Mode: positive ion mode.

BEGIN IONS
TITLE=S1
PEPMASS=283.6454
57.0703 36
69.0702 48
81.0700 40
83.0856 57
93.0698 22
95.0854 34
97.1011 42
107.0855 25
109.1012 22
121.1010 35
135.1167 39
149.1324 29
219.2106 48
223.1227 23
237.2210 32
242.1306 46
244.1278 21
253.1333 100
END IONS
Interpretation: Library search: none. No formula scored well. Low-mass fragments fit 83.0856 C6H11+, 81.0700 C6H9+, 69.0702 C5H9+, 57.0703 C4H9+. Observed at 7.6 min.

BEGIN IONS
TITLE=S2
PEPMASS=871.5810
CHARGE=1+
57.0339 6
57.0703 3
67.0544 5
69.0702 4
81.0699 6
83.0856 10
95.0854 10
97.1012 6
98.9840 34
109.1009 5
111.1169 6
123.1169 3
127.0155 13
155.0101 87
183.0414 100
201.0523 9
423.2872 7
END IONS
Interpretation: Tentative composition C42H90NaO12P2+. This ion alone may not settle the call. (p = 0.59). Observed at 7.6 min.
Annotated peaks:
57.0339 C3H5O+
67.0544 C5H7+
69.0702 C5H9+
81.0699 C6H9+
83.0856 C6H11+
95.0854 C7H11+
97.1012 C7H13+
109.1009 C8H13+
111.1169 C8H15+

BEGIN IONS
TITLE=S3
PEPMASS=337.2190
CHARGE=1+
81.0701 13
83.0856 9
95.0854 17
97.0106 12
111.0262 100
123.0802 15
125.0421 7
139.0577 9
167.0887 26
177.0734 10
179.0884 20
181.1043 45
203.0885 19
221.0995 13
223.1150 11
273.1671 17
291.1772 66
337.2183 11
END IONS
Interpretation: Tentative composition C20H33O2S+. (p = 0.53). Observed at 7.6 min.
Annotated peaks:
81.0701 C6H9+
83.0856 C6H11+
95.0854 C7H11+
97.0106 C5H5S+
111.0262 C6H7S+
123.0802 C8H11O+
125.0421 C7H9S+
139.0577 C8H11S+
167.0887 C10H15S+
177.0734 C11H13S+
179.0884 C11H15S+
181.1043 C11H17S+
221.0995 C13H17OS+
223.1150 C13H19OS+
273.1671 C18H25S+ (C2H8O2 lost)
291.1772 C18H27OS+ (C2H6O lost)
337.2183 precursor

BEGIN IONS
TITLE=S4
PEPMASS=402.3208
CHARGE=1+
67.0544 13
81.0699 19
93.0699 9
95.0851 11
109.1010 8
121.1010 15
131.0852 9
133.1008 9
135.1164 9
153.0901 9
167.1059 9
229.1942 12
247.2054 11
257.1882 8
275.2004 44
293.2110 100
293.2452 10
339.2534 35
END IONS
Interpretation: C22H44NO5+; most likely C22H40O5 as [M+NH4]+. No structure assigned. Some main peaks are unassigned, so the spectrum may be mixed. Observed at 7.6 min.

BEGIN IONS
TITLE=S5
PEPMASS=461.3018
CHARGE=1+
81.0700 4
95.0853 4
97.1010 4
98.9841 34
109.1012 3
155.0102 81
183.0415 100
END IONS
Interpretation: Tentative composition C29H42NaO3+. This ion alone may not settle the call. (p = 0.63). Observed at 7.9 min.
Annotated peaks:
183.0415 C10H8NaO2+

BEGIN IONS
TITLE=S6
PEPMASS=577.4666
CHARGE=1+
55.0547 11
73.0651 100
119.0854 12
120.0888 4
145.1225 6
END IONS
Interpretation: Tentative composition C32H65O8+. (p = 0.73). Observed at 8.0 min.
Annotated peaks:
55.0547 C4H7+
73.0651 C4H9O+
119.0854 C9H11+
145.1225 C8H17O2+
Ranked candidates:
CCC(O)COC(CC)COC(CC)COC(CC)COC(CC)COC(CC)COC(CC)COC(CC)CO as [M+H-H2O]+ (0.07)
1,6,11,16,21,26,31,36-octaoxacyclotetracontane, C1CCOCCCCOCCCCOCCCCOCCCCOCCCCOCCCCOCCCCOC1 as [M+H]+ (0.05)
something else (0.88)

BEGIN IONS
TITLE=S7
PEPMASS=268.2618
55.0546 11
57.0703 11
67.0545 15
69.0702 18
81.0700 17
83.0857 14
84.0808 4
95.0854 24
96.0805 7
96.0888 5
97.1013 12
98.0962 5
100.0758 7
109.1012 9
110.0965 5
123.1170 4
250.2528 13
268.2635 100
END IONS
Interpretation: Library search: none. No formula scored well. Low-mass fragments fit 123.1170 C9H15+, 110.0965 C7H12N+, 109.1012 C8H13+, 100.0758 C5H10NO+, 98.0962 C6H12N+, 97.1013 C7H13+, 96.0805 C6H10N+, 95.0854 C7H11+, 84.0808 C5H10N+, 83.0857 C6H11+, 81.0700 C6H9+, 69.0702 C5H9+, 67.0545 C5H7+, 57.0703 C4H9+, 55.0546 C4H7+. Possible markers: 84.0808 (lysine or pipecolate immonium). Observed at 8.4 min.

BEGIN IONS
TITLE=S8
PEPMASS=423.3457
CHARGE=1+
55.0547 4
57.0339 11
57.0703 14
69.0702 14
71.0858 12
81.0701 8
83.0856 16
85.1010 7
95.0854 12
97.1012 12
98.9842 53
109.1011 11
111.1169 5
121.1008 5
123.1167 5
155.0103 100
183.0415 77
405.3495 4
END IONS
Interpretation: Tentative composition C26H47O4+. A better scan would help confirm this. Some main peaks are unassigned, so the spectrum may be mixed. Observed at 8.4 min.

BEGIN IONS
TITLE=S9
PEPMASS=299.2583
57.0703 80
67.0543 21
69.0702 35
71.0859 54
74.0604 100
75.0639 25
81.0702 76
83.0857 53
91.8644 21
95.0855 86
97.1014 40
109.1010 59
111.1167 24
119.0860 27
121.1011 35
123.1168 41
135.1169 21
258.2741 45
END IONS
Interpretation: The ion is C18H35O3+. Class: Glycerolipids. (p = 1.00). Observed at 8.6 min.
Annotated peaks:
57.0703 C4H9+
67.0543 C5H7+
69.0702 C5H9+
71.0859 C5H11+
81.0702 C6H9+
83.0857 C6H11+
95.0855 C7H11+
97.1014 C7H13+
109.1010 C8H13+
111.1167 C8H15+
119.0860 C9H11+
123.1168 C9H15+
135.1169 C10H15+

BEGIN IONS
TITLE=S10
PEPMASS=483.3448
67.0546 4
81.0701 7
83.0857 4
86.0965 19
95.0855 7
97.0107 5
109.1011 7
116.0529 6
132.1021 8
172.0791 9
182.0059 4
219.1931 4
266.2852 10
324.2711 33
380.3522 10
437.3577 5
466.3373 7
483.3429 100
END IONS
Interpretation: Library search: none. No formula scored well. Low-mass fragments fit 132.1021 C6H14NO2+, 109.1011 C8H13+, 95.0855 C7H11+, 86.0965 C5H12N+, 83.0857 C6H11+, 81.0701 C6H9+, 67.0546 C5H7+. Possible markers: 86.0965 (leucine or isoleucine immonium). Observed at 8.9 min.

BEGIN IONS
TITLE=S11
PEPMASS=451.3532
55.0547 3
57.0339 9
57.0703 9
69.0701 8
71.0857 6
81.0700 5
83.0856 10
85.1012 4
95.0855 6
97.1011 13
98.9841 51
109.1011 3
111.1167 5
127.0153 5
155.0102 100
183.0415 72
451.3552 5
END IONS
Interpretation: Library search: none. Tentative formulas, best first: C29H48NaO2+ 0.13. Low-mass fragments fit 97.1011 C7H13+, 95.0855 C7H11+, 83.0856 C6H11+, 71.0857 C5H11+, 69.0701 C5H9+, 57.0703 C4H9+, 57.0339 C3H5O+. Observed at 9.0 min.

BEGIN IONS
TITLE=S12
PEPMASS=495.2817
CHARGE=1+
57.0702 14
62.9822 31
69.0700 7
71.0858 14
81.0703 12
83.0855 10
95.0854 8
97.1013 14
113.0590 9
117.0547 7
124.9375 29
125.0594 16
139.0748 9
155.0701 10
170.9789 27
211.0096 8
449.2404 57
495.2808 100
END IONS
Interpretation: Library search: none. No formula scored well. Neutral losses: C2H6O to 449.2404. Low-mass fragments fit 155.0701 C8H11O3+, 125.0594 C7H9O2+, 117.0547 C5H9O3+, 97.1013 C7H13+, 95.0854 C7H11+, 83.0855 C6H11+, 81.0703 C6H9+, 71.0858 C5H11+, 69.0700 C5H9+, 57.0702 C4H9+. Observed at 9.0 min.

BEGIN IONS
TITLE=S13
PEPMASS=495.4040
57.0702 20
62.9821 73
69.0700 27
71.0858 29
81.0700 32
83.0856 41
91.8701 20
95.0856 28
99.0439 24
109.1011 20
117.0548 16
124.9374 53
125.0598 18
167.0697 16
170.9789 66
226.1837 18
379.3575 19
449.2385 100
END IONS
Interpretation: Tentative composition C30H55O5+. This ion alone may not settle the call. Observed at 9.1 min.

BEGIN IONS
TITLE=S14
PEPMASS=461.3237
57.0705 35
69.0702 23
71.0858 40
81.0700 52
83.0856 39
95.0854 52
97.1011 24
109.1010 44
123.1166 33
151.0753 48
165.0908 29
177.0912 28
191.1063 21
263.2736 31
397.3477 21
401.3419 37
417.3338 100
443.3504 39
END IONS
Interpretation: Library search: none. No formula scored well. Neutral losses: CO2 to 417.3338. Low-mass fragments fit 151.0753 C9H11O2+, 123.1166 C9H15+, 109.1010 C8H13+, 97.1011 C7H13+, 95.0854 C7H11+, 83.0856 C6H11+, 81.0700 C6H9+, 71.0858 C5H11+, 69.0702 C5H9+. Observed at 9.1 min.

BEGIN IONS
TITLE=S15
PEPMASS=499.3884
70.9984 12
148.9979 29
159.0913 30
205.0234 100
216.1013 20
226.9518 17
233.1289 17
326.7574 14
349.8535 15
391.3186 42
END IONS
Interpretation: Tentative composition C31H51N2O3+. Observed at 9.2 min.

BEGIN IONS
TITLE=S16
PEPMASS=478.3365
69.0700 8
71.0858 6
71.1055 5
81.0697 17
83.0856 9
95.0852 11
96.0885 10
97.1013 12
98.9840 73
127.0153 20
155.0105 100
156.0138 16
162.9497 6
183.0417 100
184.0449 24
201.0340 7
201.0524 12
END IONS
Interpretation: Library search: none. No formula scored well. Low-mass fragments fit 97.1013 C7H13+, 95.0852 C7H11+, 83.0856 C6H11+, 81.0697 C6H9+, 71.0858 C5H11+, 69.0700 C5H9+. Observed at 9.2 min.

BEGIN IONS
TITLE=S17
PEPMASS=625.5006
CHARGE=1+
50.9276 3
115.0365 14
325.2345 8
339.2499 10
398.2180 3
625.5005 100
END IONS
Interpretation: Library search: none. Tentative formulas, best first: C35H70NaO7+ 0.09. Observed at 10.0 min.

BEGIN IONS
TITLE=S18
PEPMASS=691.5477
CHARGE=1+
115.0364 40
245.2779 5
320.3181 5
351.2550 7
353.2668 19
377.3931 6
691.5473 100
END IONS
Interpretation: Tentative composition C40H76NaO7+. (p = 0.55). Observed at 10.5 min.
Annotated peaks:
115.0364 C3H8NaO3+
353.2668 C19H38NaO4+
691.5473 precursor

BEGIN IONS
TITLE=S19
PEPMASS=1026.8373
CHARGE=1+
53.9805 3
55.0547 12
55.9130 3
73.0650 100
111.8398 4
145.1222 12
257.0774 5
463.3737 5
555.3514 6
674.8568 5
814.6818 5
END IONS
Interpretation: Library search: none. No formula scored well. Low-mass fragments fit 145.1222 C8H17O2+, 73.0650 C4H9O+, 55.0547 C4H7+. Observed at 11.1 min.

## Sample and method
Source given for the study: environmental samples
Mass spectrometer: Q Exactive
Preparation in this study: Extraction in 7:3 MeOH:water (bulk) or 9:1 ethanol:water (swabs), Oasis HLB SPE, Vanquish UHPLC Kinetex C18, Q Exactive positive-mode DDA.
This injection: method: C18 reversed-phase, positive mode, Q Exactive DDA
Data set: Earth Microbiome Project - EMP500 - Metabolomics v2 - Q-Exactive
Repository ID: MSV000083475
